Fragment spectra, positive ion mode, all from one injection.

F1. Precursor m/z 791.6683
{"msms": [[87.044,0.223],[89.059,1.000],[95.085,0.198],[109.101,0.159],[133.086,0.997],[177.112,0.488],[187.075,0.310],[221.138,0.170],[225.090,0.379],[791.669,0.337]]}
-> Small ions: 109.101 C8H13+, 95.085 C7H11+, 89.059 C4H9O2+, 87.044 C4H7O2+. Commonly read as 89.059 (polyethylene glycol unit), though other structures fit. The spectrum may be mixed. Retention time: 13.1 min. Energy setting: 35.

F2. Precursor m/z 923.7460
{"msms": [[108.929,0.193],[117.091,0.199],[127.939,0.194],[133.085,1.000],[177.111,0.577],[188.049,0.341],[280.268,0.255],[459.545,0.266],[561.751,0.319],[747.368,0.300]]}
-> Best ion formula, uncertain: C57H104KO6+. Retention time: 13.1 min. Energy setting: 35.

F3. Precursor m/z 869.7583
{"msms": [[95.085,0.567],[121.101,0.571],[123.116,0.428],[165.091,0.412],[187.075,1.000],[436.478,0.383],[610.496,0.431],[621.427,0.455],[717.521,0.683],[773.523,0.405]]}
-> Best ion formula, uncertain: C54H102NaO6+. Another ion of the same compound would help confirm this. Much of the strong signal is not assigned to this ion. Retention time: 13.1 min. Energy setting: 35.

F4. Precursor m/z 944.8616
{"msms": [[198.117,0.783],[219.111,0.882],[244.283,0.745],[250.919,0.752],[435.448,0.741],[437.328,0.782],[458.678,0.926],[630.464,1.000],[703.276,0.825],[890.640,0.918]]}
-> Best ion formula, uncertain: C60H114NO6+. Much of the strong signal is not assigned to this ion. Retention time: 13.1 min. Energy setting: 35.

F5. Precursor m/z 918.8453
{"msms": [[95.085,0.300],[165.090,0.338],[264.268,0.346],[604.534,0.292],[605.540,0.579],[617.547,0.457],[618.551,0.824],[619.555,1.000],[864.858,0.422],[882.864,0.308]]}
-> The ion is C58H112NO6+. Retention time: 13.1 min. Energy setting: 35.

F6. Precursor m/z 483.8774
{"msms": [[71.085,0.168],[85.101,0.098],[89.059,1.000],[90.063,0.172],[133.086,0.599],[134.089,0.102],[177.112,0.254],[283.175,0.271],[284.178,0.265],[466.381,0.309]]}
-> Small ions: 89.059 C4H9O2+, 85.101 C6H13+, 71.085 C5H11+. Commonly read as 89.059 (polyethylene glycol unit), though other structures fit. The spectrum may be mixed. Retention time: 13.1 min. Energy setting: 35.

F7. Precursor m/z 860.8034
{"msms": [[133.086,0.829],[177.112,0.354],[221.138,0.205],[280.826,0.193],[341.341,0.297,"C22H45O2+"],[460.496,0.207],[561.523,1.000,"C37H69O3+"],[630.724,0.210],[631.615,0.228],[843.637,0.500]]}
-> Best ion formula, uncertain: C55H106NO5+. The spectrum may be mixed. Retention time: 13.1 min. Energy setting: 35.

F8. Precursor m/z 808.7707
{"msms": [[120.890,0.162],[147.808,0.175],[153.125,0.177],[187.075,0.325],[399.294,0.225],[509.493,0.451,"C33H65O3+"],[523.507,0.279,"C34H67O3+"],[535.508,0.364,"C35H67O3+"],[537.524,0.242,"C35H69O3+"],[549.524,1.000,"C36H69O3+"]]}
-> Best ion formula, uncertain: C51H102NO5+. Retention time: 13.1 min. Energy setting: 35.

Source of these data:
Species: Homo sapiens
MS platform: Obitrap ID-X Tribrid
Study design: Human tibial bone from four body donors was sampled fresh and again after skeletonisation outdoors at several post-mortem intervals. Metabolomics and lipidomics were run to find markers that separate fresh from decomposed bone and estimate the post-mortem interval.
Time: 219 days post-mortem
Material: tibial bone
Clinical group: deceased body donor
Decomposition stage: Skeletonised
Method: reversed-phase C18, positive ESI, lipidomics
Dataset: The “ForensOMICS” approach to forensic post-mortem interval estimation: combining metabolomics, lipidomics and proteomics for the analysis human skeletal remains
